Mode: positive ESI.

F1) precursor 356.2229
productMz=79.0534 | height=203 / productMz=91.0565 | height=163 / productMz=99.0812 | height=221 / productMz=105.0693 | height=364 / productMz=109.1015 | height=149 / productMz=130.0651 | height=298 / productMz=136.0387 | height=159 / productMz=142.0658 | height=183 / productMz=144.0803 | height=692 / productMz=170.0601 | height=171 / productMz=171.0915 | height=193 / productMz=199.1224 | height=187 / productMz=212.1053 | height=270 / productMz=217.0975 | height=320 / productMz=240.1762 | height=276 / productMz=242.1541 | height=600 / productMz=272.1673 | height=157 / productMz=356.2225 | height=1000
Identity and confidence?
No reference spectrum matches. Formula: undetermined. By mass alone: 142.0658 C10H8N+, 130.0651 C9H8N+, 109.1015 C8H13+. Often a marker: 130.0651 (indole methylene); isomers are possible. tR 13.5 min.

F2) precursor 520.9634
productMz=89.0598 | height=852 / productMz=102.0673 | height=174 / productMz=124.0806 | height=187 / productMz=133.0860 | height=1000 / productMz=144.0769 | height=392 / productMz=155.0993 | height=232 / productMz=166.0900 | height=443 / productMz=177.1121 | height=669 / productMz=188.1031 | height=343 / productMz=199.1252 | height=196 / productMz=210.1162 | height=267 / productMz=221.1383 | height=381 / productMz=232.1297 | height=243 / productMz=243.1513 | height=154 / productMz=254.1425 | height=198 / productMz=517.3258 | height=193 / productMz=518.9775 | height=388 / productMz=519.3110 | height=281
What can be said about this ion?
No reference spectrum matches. Formula: undetermined. By mass alone: 89.0598 C4H9O2+. Often a marker: 89.0598 (polyethylene glycol unit); isomers are possible. tR 13.6 min.

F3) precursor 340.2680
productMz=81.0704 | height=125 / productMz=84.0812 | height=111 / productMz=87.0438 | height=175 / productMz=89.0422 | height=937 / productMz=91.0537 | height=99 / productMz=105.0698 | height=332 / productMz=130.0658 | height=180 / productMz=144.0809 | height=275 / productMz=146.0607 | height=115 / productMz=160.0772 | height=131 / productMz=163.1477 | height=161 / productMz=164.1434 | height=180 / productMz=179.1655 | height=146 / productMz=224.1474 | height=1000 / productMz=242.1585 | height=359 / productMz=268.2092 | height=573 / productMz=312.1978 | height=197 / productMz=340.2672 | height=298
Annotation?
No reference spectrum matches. Formula: undetermined. By mass alone: 164.1434 C11H18N+, 130.0658 C9H8N+, 87.0438 C4H7O2+, 84.0812 C5H10N+, 81.0704 C6H9+. Often a marker: 130.0658 (indole methylene); isomers are possible. tR 13.5 min.

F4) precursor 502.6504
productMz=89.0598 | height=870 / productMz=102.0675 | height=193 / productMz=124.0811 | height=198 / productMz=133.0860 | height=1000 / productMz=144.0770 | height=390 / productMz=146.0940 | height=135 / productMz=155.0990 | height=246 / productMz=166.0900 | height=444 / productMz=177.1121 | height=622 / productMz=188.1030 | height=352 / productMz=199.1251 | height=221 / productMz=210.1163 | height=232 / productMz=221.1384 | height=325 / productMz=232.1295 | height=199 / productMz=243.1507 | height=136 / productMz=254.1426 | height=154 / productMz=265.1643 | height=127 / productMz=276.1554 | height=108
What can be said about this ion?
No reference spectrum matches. Formula: undetermined. By mass alone: 89.0598 C4H9O2+. Often a marker: 89.0598 (polyethylene glycol unit); isomers are possible. tR 13.4 min.

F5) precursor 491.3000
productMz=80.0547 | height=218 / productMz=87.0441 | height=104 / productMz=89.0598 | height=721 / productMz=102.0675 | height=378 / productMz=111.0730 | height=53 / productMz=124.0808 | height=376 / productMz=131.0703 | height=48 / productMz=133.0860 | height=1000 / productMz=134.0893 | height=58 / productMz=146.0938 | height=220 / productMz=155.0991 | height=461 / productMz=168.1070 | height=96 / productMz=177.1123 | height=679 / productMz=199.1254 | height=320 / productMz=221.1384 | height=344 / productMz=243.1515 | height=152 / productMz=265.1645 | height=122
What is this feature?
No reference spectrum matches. Formula: undetermined. By mass alone: 89.0598 C4H9O2+, 87.0441 C4H7O2+. Often a marker: 89.0598 (polyethylene glycol unit); isomers are possible. tR 13.4 min.

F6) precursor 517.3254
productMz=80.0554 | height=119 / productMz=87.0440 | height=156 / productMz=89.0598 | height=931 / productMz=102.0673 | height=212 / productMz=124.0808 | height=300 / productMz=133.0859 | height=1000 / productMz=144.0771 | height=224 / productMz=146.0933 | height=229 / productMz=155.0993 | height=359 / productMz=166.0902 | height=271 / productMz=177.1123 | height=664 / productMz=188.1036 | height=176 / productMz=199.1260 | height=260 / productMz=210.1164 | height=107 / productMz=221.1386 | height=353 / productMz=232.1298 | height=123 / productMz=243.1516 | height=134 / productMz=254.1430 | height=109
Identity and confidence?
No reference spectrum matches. Formula: undetermined. By mass alone: 89.0598 C4H9O2+, 87.0440 C4H7O2+. Often a marker: 89.0598 (polyethylene glycol unit); isomers are possible. tR 13.6 min.

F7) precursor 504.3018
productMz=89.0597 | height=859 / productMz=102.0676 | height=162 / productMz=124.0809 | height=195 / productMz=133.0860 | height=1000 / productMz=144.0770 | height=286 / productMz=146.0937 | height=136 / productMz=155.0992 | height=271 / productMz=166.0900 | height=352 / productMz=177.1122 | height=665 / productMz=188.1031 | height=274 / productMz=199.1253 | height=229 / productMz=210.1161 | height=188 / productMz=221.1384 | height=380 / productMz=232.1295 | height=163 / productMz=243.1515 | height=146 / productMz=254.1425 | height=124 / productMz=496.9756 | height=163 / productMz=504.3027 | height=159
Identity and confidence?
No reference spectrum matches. Formula: undetermined. By mass alone: 89.0597 C4H9O2+. Often a marker: 89.0597 (polyethylene glycol unit); isomers are possible. tR 13.4 min.

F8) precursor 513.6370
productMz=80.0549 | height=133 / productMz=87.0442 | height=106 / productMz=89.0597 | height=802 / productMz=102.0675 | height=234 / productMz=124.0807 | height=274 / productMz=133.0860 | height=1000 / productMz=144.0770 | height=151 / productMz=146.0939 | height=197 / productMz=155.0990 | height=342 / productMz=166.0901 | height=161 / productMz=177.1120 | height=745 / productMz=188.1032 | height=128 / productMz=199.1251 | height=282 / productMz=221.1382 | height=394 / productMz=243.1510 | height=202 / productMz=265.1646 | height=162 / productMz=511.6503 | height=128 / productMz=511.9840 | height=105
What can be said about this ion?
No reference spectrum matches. Formula: undetermined. By mass alone: 89.0597 C4H9O2+, 87.0442 C4H7O2+. Often a marker: 89.0597 (polyethylene glycol unit); isomers are possible. tR 13.6 min.

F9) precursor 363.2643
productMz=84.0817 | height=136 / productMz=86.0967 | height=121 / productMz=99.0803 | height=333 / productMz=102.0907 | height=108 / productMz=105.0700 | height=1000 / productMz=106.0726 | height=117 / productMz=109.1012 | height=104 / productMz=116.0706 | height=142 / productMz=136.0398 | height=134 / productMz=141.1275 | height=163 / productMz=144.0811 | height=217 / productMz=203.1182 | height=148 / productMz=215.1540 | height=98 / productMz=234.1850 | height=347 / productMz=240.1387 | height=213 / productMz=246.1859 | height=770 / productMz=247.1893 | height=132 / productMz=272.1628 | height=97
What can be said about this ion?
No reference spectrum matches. Ranked ion formulas (unconfirmed): C21H35N2O3+, score 0.75. If right, neutral C21H34N2O3, [M+H]+. Under C21H35N2O3+: fragments: 246.1859 C16H24NO+, 234.1850 C15H24NO+, 215.1540 C14H19N2+, 203.1182 C12H15N2O+, 141.1275 C9H17O+, 136.0398 C7H6NO2+, 116.0706 C5H10NO2+, 109.1012 C8H13+, 105.0700 C8H9+, 102.0907 C5H12NO+, 99.0803 C6H11O+, 86.0967 C5H12N+, 84.0817 C5H10N+. tR 13.5 min.

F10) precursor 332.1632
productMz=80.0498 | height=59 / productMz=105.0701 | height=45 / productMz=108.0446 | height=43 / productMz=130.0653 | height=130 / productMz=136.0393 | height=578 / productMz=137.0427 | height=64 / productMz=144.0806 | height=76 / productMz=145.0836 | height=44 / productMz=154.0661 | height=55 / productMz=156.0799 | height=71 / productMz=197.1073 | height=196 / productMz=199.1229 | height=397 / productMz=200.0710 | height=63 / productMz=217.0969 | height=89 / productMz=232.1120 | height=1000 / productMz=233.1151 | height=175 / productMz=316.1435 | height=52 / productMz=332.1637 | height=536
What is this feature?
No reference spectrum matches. Ranked ion formulas (unconfirmed): C14H26N3O4S+, score 0.14. By mass alone: 130.0653 C9H8N+, 80.0498 C5H6N+. tR 13.4 min.

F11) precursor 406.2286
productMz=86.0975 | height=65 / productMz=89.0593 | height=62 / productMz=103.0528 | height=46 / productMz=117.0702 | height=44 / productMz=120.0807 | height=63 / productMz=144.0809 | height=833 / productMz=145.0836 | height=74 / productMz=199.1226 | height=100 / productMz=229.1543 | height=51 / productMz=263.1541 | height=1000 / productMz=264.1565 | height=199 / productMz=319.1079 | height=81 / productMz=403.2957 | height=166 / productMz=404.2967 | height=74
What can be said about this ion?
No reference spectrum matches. Formula: undetermined. By mass alone: 89.0593 C4H9O2+, 86.0975 C5H12N+. tR 13.5 min.

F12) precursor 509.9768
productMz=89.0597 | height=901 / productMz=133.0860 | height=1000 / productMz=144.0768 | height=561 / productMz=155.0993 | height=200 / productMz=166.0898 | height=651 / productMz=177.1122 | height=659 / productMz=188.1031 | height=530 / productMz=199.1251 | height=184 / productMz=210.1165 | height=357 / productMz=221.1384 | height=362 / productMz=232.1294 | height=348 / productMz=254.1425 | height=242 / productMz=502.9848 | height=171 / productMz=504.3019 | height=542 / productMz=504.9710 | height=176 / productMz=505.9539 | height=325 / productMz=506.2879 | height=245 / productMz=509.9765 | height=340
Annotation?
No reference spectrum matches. Formula: undetermined. By mass alone: 89.0597 C4H9O2+. Often a marker: 89.0597 (polyethylene glycol unit); isomers are possible. tR 13.4 min.

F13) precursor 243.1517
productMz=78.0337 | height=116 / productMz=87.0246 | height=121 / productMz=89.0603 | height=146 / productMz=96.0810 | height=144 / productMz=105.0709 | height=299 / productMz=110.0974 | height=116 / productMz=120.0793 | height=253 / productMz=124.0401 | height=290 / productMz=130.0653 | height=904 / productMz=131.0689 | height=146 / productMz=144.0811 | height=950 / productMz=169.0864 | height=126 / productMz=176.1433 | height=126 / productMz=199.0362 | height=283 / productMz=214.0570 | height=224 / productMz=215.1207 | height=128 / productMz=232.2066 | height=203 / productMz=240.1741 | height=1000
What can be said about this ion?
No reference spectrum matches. Formula: undetermined. Losses from the precursor: C2H4 to 215.1207. By mass alone: 130.0653 C9H8N+, 110.0974 C7H12N+, 96.0810 C6H10N+. Often a marker: 130.0653 (indole methylene); isomers are possible. tR 13.4 min.

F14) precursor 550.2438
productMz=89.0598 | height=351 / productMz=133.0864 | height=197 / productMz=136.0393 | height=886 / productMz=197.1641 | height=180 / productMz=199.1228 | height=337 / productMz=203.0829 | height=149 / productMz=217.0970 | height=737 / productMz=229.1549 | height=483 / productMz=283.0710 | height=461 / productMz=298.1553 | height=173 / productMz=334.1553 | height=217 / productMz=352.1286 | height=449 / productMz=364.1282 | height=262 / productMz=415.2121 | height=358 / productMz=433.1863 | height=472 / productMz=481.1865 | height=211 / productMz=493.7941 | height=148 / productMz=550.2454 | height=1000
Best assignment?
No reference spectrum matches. Formula: undetermined. By mass alone: 89.0598 C4H9O2+. Often a marker: 89.0598 (polyethylene glycol unit); isomers are possible. tR 13.3 min.

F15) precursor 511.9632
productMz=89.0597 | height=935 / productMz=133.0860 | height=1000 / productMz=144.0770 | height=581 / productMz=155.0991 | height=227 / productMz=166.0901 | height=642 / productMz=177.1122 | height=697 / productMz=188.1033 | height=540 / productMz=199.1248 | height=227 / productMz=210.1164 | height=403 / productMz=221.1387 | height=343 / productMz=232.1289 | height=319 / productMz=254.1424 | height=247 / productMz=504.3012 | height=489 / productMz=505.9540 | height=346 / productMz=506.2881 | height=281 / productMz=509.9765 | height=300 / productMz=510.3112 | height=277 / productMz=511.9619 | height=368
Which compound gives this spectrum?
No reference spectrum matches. Formula: undetermined. By mass alone: 89.0597 C4H9O2+. Often a marker: 89.0597 (polyethylene glycol unit); isomers are possible. tR 13.4 min.

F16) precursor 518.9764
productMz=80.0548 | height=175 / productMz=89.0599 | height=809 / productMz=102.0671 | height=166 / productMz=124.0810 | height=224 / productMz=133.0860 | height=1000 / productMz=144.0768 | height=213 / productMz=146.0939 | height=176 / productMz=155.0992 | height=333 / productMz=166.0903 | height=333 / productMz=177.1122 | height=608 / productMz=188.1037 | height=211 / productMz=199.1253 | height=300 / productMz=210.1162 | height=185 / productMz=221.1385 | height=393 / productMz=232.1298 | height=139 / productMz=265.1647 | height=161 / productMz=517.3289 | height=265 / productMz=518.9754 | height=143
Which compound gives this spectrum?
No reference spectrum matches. Formula: undetermined. By mass alone: 89.0599 C4H9O2+. Often a marker: 89.0599 (polyethylene glycol unit); isomers are possible. tR 13.6 min.

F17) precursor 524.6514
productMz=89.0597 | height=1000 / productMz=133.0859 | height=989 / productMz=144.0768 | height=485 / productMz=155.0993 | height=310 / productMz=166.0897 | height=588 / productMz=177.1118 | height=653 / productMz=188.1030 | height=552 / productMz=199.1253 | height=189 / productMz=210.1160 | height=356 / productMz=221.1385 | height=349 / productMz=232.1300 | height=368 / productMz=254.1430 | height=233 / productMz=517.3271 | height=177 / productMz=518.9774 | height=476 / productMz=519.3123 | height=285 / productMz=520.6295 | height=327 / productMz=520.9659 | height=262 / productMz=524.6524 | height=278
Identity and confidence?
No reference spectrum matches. Formula: undetermined. By mass alone: 89.0597 C4H9O2+. Often a marker: 89.0597 (polyethylene glycol unit); isomers are possible. tR 13.6 min.

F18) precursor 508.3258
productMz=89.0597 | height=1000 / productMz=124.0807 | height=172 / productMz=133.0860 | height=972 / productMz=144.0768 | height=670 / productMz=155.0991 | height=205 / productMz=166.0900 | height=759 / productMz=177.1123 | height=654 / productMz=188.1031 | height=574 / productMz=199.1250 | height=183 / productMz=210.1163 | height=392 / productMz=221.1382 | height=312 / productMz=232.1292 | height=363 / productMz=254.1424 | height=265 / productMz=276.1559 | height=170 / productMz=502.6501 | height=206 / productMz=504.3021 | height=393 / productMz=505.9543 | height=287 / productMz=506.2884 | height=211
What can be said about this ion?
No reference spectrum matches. Formula: undetermined. By mass alone: 89.0597 C4H9O2+. Often a marker: 89.0597 (polyethylene glycol unit); isomers are possible. tR 13.4 min.

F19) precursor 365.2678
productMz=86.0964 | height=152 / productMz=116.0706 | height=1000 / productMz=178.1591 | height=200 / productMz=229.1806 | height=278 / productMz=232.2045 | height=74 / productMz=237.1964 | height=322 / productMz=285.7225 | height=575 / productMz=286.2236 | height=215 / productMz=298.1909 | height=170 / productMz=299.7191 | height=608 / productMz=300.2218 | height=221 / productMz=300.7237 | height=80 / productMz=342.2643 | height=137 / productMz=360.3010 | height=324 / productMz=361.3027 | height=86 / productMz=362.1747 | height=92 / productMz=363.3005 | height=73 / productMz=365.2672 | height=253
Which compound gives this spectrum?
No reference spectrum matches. Formula: undetermined. By mass alone: 116.0706 C5H10NO2+, 86.0964 C5H12N+. Often a marker: 86.0964 (leucine or isoleucine immonium); isomers are possible. tR 13.6 min.

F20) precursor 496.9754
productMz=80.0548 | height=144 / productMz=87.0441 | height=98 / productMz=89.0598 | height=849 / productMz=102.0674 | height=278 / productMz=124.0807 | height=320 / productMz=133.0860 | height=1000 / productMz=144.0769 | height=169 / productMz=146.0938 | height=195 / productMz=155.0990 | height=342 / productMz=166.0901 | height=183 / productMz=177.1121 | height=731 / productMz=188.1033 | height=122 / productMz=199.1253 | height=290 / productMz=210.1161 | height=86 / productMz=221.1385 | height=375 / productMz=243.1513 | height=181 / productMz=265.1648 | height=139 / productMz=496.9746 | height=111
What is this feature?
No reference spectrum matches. Formula: undetermined. By mass alone: 89.0598 C4H9O2+, 87.0441 C4H7O2+. Often a marker: 89.0598 (polyethylene glycol unit); isomers are possible. tR 13.4 min.

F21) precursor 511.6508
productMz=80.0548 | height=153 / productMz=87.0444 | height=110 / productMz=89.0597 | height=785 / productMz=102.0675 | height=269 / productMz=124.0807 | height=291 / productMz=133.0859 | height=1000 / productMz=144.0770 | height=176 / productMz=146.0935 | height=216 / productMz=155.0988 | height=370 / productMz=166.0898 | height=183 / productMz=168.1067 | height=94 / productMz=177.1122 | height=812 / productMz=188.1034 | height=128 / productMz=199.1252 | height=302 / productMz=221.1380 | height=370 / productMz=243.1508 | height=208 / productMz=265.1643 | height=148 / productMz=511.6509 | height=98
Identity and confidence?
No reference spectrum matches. Formula: undetermined. By mass alone: 89.0597 C4H9O2+, 87.0444 C4H7O2+. Often a marker: 89.0597 (polyethylene glycol unit); isomers are possible. tR 13.6 min.

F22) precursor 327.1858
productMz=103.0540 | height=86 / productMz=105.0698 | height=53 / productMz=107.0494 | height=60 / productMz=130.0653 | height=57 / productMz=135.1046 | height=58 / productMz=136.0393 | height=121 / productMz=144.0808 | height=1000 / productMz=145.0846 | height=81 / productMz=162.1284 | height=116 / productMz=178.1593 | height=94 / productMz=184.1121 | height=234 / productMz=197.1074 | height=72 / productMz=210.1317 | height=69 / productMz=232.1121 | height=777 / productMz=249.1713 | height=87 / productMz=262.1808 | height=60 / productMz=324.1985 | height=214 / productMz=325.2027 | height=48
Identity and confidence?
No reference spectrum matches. Formula: undetermined. By mass alone: 162.1284 C11H16N+, 130.0653 C9H8N+, 105.0698 C8H9+. tR 13.5 min.

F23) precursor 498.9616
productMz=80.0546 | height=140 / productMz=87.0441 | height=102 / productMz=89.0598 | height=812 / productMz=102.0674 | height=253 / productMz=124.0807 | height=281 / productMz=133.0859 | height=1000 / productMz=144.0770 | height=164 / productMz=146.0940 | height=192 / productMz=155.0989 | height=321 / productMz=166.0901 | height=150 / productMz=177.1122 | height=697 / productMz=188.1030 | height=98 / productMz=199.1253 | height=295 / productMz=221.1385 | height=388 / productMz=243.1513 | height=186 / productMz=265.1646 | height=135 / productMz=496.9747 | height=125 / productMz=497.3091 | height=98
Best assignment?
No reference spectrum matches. Formula: undetermined. By mass alone: 89.0598 C4H9O2+, 87.0441 C4H7O2+. Often a marker: 89.0598 (polyethylene glycol unit); isomers are possible. tR 13.4 min.

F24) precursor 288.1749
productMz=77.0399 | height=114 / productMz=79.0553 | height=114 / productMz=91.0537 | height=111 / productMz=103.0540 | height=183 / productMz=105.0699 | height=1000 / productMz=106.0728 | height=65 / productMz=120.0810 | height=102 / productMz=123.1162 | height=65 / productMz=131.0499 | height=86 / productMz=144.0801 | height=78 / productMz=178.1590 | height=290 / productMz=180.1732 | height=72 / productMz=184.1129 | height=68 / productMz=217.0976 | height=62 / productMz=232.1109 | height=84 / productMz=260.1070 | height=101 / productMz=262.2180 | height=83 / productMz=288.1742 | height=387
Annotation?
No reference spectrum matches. Ranked ion formulas (unconfirmed): C21H22N+, score 0.64. Under C21H22N+: peaks explained: 232.1109 C17H14N+, 184.1129 C13H14N+, 123.1162 C9H15+, 120.0810 C8H10N+, 105.0699 C8H9+, 103.0540 C8H7+, 91.0537 C7H7+, 79.0553 C6H7+, 77.0399 C6H5+. tR 13.5 min.

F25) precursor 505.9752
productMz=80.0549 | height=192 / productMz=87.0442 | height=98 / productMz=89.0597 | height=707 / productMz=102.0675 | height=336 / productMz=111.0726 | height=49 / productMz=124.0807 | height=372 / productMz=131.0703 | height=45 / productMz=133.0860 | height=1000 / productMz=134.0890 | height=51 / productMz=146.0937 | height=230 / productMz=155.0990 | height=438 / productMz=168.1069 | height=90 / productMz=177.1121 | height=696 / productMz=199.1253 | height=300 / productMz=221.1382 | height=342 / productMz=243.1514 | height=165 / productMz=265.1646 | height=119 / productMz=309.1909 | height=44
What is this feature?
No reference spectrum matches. Formula: undetermined. By mass alone: 89.0597 C4H9O2+, 87.0442 C4H7O2+. Often a marker: 89.0597 (polyethylene glycol unit); isomers are possible. tR 13.5 min.

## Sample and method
Sample origin: Xenorhabdus eapokensis
Instrument: impact
Preparation in this study: Culture with XAD-16 resin extracted with n-butanol, dried, taken up in methanol, 1:10 dilution; UltiMate 3000 UPLC with Impact II qTOF, positive ESI, MeCN/0.1% formic acid gradient, MS/MS.
Method: UPLC-ESI-qTOF Impact II, positive mode
Material: bacterial culture extract
Extract: n-butanol extract of XAD-16 resin
Data set: Xenorhabdus eapokensis
Keywords: Xenorhabdus, extract screen
